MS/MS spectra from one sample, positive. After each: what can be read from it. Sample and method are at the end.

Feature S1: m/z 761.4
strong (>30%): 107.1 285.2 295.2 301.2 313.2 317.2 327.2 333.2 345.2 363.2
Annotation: Best ion formula, uncertain: C42H65O12+. Another ion of the same compound would help confirm this. It comes off at 186 s.

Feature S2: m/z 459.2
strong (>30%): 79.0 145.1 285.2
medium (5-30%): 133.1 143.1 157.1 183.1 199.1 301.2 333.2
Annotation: Best ion formula, uncertain: C26H35O7+. This scan alone may not settle the call. It comes off at 187 s.

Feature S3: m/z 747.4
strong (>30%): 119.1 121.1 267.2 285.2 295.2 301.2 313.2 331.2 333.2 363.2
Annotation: Likely formula C39H64O12 ([M+Na]+, ion C39H64NaO12+). Another ion of the same compound would help confirm this. It comes off at 200 s.

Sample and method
Mass spectrometer: Maxis II HD Bruker q-TOF
Preparation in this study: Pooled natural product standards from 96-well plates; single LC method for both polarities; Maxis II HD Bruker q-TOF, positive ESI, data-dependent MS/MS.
Run type: standard
Project: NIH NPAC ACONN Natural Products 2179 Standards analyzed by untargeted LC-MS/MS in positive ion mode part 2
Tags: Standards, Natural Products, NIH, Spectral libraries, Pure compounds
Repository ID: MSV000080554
